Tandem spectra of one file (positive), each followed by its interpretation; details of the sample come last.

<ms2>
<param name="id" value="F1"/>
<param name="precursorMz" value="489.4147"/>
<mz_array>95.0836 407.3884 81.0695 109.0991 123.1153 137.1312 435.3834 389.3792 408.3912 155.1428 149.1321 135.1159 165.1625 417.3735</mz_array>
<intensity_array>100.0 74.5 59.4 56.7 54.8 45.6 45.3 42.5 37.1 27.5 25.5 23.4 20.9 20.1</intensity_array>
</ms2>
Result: Neutral losses: 3 H2O to 435.3834. Small ions: 165.1625 C12H21+, 155.1428 C10H19O+, 149.1321 C11H17+, 137.1312 C10H17+, 135.1159 C10H15+, 123.1153 C9H15+, 81.0695 C6H9+. No formula scored well. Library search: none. RT = 316 s

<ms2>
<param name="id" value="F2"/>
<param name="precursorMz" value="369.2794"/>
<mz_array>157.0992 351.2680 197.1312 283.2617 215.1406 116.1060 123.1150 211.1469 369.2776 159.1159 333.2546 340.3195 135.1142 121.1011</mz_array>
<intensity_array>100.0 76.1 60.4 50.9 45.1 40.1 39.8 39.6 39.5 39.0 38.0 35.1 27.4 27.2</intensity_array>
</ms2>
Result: Best ion formula, uncertain: C25H37O2+. Confidence 0.86. RT = 306 s.
Peaks: m/z 369.2776 C25H37O2+ precursor | m/z 351.2680 C25H35O+ (loss of H2O) | m/z 333.2546 C25H33+ (loss of 2 H2O) | m/z 215.1406 C15H19O+ | m/z 211.1469 C16H19+ | m/z 197.1312 C15H17+ | m/z 159.1159 C12H15+ | m/z 157.0992 C12H13+ | m/z 123.1150 C9H15+ | m/z 121.1011 C9H13+

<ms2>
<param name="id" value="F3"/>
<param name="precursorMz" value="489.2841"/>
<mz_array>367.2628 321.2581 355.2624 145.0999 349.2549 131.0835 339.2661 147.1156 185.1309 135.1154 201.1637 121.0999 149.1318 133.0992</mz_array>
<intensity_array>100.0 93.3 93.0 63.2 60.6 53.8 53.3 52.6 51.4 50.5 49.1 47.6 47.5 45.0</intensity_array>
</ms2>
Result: Best ion formula, uncertain: C28H41O7+. Confidence 0.61. RT = 307 s.
Peaks: m/z 367.2628 C25H35O2+ | m/z 355.2624 C24H35O2+ | m/z 339.2661 C24H35O+ | m/z 185.1309 C14H17+ | m/z 149.1318 C11H17+ | m/z 147.1156 C11H15+ | m/z 145.0999 C11H13+ | m/z 135.1154 C10H15+ | m/z 133.0992 C10H13+ | m/z 121.0999 C9H13+

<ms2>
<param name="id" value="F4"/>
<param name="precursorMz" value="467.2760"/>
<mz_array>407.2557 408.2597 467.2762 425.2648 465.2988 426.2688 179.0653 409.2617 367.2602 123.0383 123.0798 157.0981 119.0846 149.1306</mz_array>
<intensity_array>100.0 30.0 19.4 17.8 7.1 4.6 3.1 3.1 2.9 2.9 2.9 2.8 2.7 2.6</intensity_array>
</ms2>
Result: Likely formula C27H40O5 ([M+Na]+, ion C27H40NaO5+). Likely class: Steroids and steroid derivatives. Confidence 0.88. RT = 308 s.
Peaks: m/z 467.2762 C27H40NaO5+ precursor | m/z 407.2557 C27H35O3+ (loss of H5NaO2)

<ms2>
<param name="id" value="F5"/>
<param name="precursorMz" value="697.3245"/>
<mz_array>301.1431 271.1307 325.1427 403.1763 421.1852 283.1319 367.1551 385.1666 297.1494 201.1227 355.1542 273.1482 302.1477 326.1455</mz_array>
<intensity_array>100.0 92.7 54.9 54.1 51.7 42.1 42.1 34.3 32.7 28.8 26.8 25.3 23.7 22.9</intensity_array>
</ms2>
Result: Tentatively Stromemycin, CCCC=CC=CCCc1cc(OC(=O)c2c(CCC=CC=CCCC)cc(O)c(C3OC(CO)C(O)C(O)C3O)c2O)cc(O)c1C(=O)O (C38H48O12, [M+H]+). Confidence 0.57. RT = 309 s.
Peaks: m/z 421.1852 C22H29O8+ | m/z 403.1763 C15H31O12+ | m/z 385.1666 C15H29O11+ | m/z 367.1551 C15H27O10+ | m/z 325.1427 C20H21O4+ | m/z 301.1431 C18H21O4+ | m/z 283.1319 C18H19O3+ | m/z 273.1482 C17H21O3+ | m/z 271.1307 C17H19O3+
Possible structures for C38H48O12 [M+H]+ (probability): Stromemycin, CCCC=CC=CCCc1cc(OC(=O)c2c(CCC=CC=CCCC)cc(O)c(C3OC(CO)C(O)C(O)C3O)c2O)cc(O)c1C(=O)O (57%) | CCCC=CC=CCCc1cc(C(=O)O)c(O)cc1OC(=O)c1c(CCC=CC=CCCC)cc(O)c(C2OC(CO)C(O)C(O)C2O)c1O (4%) | none of these (39%)

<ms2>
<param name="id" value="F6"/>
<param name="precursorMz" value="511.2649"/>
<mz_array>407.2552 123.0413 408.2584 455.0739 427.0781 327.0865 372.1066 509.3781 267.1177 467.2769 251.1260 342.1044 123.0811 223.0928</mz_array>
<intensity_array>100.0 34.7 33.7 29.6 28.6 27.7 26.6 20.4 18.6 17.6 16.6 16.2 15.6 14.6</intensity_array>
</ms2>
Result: Best ion formula, uncertain: C28H40NaO7+. RT = 308 s

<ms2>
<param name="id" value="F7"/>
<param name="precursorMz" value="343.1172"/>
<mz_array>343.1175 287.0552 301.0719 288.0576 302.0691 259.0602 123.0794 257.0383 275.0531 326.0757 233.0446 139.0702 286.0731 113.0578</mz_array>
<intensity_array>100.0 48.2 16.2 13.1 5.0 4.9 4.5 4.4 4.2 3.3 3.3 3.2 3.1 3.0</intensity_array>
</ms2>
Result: Best ion formula, uncertain: C19H19O6+. This spectrum alone may not be enough to confirm it. RT = 315 s

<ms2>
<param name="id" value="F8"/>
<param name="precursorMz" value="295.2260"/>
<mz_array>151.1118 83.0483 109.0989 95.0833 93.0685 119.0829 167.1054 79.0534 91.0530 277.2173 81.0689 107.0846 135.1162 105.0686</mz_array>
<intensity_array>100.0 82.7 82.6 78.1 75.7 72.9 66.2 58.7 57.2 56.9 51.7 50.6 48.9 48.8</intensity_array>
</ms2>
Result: Composition C18H31O3+; not identified further. Confidence 1.00. RT = 311 s.
Peaks: m/z 167.1054 C10H15O2+ | m/z 135.1162 C10H15+ | m/z 107.0846 C8H11+ | m/z 105.0686 C8H9+ | m/z 93.0685 C7H9+ | m/z 91.0530 C7H7+ | m/z 83.0483 C5H7O+ | m/z 81.0689 C6H9+ | m/z 79.0534 C6H7+

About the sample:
Sample origin: Talaromyces pinophilus
Mass spectrometer: impact HD
Preparation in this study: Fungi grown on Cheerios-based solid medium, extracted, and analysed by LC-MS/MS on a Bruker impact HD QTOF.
Material: fungal culture extract
Medium: Cheerios-based medium
Data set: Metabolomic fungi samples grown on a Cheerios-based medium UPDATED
